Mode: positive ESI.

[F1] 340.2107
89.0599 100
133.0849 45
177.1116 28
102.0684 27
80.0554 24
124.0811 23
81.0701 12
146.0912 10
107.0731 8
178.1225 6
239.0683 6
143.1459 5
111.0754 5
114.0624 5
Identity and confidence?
Fragments with one fitting formula: 89.0599 C4H9O2+, 81.0701 C6H9+. Tentative formulas, best first: C18H30NO5+, score 0.31. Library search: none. Elutes at 2.7 min.

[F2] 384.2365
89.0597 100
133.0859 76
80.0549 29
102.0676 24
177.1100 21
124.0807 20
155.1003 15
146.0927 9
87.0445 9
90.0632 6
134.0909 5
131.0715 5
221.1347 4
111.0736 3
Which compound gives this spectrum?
Tentative composition C20H34NO6+. A better scan would help confirm this. (p = 0.60). Elutes at 2.7 min.
Peak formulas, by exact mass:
- 87.0445: C4H7O2+
- 89.0597: C4H9O2+
- 133.0859: C6H13O3+

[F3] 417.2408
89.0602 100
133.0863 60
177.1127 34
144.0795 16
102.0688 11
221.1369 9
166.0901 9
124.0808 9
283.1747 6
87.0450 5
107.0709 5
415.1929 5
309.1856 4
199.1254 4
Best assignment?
Likely magnesium adduct ion: MgC13H37N4O9+. (p = 0.59). Elutes at 2.7 min.

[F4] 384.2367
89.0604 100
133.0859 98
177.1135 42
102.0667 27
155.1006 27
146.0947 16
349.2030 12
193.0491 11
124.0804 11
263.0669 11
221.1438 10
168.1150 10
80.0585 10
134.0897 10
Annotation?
Fragments with one fitting formula: 89.0604 C4H9O2+. Tentative formulas, best first: C20H34NO6+, score 0.32. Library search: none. Elutes at 2.7 min.

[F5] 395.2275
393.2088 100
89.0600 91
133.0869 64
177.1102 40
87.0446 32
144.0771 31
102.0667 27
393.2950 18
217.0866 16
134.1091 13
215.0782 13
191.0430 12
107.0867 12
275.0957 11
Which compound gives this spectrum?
Fragments with one fitting formula: 133.0869 C6H13O3+, 89.0600 C4H9O2+, 87.0446 C4H7O2+. Formula: undetermined. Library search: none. Elutes at 2.7 min.

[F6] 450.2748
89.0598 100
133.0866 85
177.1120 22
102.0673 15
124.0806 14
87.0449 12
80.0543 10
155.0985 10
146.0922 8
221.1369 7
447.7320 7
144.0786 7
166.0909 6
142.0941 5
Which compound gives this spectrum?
Fragments with one fitting formula: 133.0866 C6H13O3+, 89.0598 C4H9O2+, 87.0449 C4H7O2+. Formula: undetermined. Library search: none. Elutes at 2.7 min.

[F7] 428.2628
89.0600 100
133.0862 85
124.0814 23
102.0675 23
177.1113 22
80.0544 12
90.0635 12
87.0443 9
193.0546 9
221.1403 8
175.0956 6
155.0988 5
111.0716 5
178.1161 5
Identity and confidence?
Tentative composition C22H38NO7+. A better scan would help confirm this. (p = 0.69). Elutes at 2.7 min.
Peak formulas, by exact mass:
- 87.0443: C4H7O2+
- 89.0600: C4H9O2+
- 133.0862: C6H13O3+
- 175.0956: C8H15O4+
- 177.1113: C8H17O4+

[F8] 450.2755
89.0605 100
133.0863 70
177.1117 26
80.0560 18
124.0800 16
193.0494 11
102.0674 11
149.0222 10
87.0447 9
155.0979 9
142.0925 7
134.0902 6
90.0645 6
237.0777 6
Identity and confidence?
Fragments with one fitting formula: 133.0863 C6H13O3+, 89.0605 C4H9O2+, 87.0447 C4H7O2+. Formula: undetermined. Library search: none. Elutes at 2.8 min.

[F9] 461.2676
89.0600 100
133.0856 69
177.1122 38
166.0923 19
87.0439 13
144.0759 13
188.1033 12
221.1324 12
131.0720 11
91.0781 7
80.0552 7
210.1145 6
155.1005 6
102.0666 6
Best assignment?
Fragments with one fitting formula: 144.0759 C5H10N3O2+, 89.0600 C4H9O2+, 87.0439 C4H7O2+. Formula: undetermined. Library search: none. Elutes at 2.8 min.

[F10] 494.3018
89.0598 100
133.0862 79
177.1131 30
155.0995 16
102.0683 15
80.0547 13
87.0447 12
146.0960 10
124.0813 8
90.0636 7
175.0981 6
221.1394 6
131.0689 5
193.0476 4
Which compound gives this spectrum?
Fragments with one fitting formula: 146.0960 C10H12N+, 133.0862 C6H13O3+, 89.0598 C4H9O2+, 87.0447 C4H7O2+. Formula: undetermined. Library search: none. Elutes at 2.8 min.

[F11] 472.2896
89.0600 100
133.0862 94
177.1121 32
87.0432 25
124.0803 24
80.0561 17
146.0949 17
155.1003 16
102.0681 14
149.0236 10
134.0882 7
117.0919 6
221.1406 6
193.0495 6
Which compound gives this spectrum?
Fragments with one fitting formula: 133.0862 C6H13O3+, 117.0919 C6H13O2+, 89.0600 C4H9O2+, 87.0432 C4H7O2+. Tentative formulas, best first: C24H42NO8+, score 0.26. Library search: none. Elutes at 2.8 min.

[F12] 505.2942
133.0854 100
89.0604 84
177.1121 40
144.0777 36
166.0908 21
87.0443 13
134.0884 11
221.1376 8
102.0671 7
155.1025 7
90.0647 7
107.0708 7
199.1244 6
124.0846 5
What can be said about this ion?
Fragments with one fitting formula: 107.0708 C4H11O3+, 89.0604 C4H9O2+, 87.0443 C4H7O2+. Formula: undetermined. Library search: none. Elutes at 2.8 min.

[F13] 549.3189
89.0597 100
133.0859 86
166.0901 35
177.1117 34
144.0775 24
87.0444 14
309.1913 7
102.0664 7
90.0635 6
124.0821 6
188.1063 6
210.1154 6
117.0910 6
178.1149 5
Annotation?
Fragments with one fitting formula: 89.0597 C4H9O2+, 87.0444 C4H7O2+. Formula: undetermined. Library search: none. Elutes at 2.8 min.

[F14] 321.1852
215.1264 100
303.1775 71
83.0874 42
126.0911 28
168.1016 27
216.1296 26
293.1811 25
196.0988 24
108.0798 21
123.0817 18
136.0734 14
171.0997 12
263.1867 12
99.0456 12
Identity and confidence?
Formula: undetermined. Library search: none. Elutes at 2.8 min.

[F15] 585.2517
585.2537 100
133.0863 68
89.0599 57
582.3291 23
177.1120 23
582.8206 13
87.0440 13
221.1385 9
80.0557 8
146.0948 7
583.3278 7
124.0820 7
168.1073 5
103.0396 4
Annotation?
Fragments with one fitting formula: 133.0863 C6H13O3+, 103.0396 C4H7O3+, 89.0599 C4H9O2+, 87.0440 C4H7O2+. Formula: undetermined. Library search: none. Elutes at 2.8 min.

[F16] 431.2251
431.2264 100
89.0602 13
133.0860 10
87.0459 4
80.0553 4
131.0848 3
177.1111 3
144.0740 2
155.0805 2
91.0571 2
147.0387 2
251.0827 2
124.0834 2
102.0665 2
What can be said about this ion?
Ion formula C19H36NaO9+; adduct and structure open. This ion alone may not settle the call. Elutes at 2.9 min.

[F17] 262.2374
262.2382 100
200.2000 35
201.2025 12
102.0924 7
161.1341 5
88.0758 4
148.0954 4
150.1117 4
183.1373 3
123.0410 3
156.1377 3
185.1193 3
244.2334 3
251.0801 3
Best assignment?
Ion C14H32NO3+, likely [M+H]+ of C14H31NO3; structure open. A better scan would help confirm this. (p = 0.74). Elutes at 2.9 min.
Peak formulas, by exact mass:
- 88.0758: C4H10NO+
- 150.1117: C6H16NO3+
- 200.2000: C12H26NO+
- 262.2382: precursor

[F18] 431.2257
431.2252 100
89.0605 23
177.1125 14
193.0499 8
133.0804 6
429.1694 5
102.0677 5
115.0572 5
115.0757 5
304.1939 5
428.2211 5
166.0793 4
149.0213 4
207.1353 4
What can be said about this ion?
Tentative composition C19H36NaO9+. This ion alone may not settle the call. Elutes at 2.9 min.

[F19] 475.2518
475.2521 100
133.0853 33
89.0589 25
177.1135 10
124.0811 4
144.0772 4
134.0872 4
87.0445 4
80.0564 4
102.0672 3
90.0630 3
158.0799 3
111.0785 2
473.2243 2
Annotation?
Ion C21H40NaO10+, likely [M+Na]+ of C21H40O10; structure open. This ion alone may not settle the call. (p = 0.74). Elutes at 2.9 min.
Peak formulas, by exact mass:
- 87.0445: C4H7O2+
- 89.0589: C4H9O2+
- 111.0785: C5H12NaO+
- 133.0853: C6H13O3+
- 475.2521: precursor

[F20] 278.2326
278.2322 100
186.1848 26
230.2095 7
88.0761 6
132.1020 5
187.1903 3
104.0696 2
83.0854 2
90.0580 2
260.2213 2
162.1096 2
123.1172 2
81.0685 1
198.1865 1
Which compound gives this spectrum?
Ion C14H32NO4+, likely [M+H]+ of C14H31NO4; structure open. (p = 0.70). Elutes at 2.9 min.
Peak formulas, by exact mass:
- 83.0854: C6H11+
- 88.0761: C4H10NO+
- 104.0696: C4H10NO2+
- 123.1172: C9H15+
- 132.1020: C6H14NO2+
- 186.1848: C11H24NO+
- 260.2213: C14H30NO3+
- 278.2322: precursor
Structure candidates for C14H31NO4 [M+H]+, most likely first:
- 3-[2,3-dihydroxypropyl(octyl)amino]propane-1,2-diol, CCCCCCCCN(CC(O)CO)CC(O)CO: 0.22
- CCCCCCCC[N+]([O-])(CCO)CCOCCO (in silico): 0.14
- other: 0.64

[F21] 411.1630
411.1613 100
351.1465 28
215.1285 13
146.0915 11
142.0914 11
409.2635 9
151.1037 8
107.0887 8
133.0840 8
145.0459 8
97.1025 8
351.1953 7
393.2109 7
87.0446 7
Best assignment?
Tentative composition C18H28NaO9+. A better scan would help confirm this. Elutes at 3.0 min.

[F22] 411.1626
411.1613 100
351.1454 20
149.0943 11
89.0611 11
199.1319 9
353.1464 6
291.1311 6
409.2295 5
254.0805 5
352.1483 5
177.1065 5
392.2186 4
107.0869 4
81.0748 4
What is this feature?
Tentative composition C18H28NaO9+. A better scan would help confirm this. Elutes at 3.0 min.

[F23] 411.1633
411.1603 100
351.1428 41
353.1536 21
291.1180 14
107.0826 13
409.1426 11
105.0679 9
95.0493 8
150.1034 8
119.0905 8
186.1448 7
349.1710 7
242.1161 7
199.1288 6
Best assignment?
Tentative composition C18H28NaO9+. A better scan would help confirm this. Elutes at 3.0 min.

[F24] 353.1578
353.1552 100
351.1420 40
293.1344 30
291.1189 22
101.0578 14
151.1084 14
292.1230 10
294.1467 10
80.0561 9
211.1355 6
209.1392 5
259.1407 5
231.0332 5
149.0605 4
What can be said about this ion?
Tentative composition C16H26NaO7+. (p = 0.58). Elutes at 3.0 min.
Peak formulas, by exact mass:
- 149.0605: C9H9O2+
- 151.1084: C8H16NaO+
- 209.1392: C9H21O5+
- 291.1189: C14H20NaO5+
- 293.1344: C14H22NaO5+
- 294.1467: C16H22O5+•
- 353.1552: precursor

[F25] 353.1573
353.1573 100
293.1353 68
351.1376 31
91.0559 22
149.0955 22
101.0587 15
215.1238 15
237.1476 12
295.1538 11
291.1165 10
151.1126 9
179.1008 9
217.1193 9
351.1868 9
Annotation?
Tentative composition C16H26NaO7+. (p = 0.63). Elutes at 3.0 min.
Peak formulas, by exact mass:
- 101.0587: C5H9O2+
- 149.0955: C10H13O+
- 151.1126: C10H15O+
- 217.1193: C12H18NaO2+
- 237.1476: C14H21O3+
- 293.1353: C14H22NaO5+
- 295.1538: C16H23O5+
- 353.1573: precursor

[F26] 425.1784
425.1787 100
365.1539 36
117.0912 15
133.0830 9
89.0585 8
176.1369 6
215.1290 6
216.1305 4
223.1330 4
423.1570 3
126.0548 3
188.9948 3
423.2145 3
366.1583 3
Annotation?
Tentative composition C19H30NaO9+. A better scan would help confirm this. Elutes at 3.0 min.

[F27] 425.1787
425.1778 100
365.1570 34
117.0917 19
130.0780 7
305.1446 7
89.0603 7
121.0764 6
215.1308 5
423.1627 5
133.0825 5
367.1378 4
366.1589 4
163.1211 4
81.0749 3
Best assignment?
Tentative composition C19H30NaO9+. A better scan would help confirm this. (p = 0.70). Elutes at 3.1 min.
Peak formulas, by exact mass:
- 89.0603: C4H9O2+
- 117.0917: C6H13O2+
- 130.0780: C10H10+•
- 365.1570: C17H26NaO7+
- 425.1778: precursor

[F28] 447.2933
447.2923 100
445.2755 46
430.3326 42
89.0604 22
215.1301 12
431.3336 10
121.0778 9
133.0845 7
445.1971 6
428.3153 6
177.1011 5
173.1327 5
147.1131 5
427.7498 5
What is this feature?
Tentative composition C21H44NaO8+. This ion alone may not settle the call. Elutes at 3.1 min.

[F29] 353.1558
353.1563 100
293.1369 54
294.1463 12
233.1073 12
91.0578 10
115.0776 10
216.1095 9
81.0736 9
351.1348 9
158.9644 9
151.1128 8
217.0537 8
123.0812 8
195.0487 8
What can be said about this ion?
Tentative composition C16H26NaO7+. A better scan would help confirm this. Elutes at 3.1 min.

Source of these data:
Species: Homo sapiens
Mass spectrometer: maXis
Preparation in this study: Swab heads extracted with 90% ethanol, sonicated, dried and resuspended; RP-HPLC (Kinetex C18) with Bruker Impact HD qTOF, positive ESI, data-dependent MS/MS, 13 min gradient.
Extract: 90% ethanol
Material: feces (swab extract)
Method: RP C18 LC-MS/MS positive, maXis qTOF
Study: AMG 500 antibiotics 09222016
Accession: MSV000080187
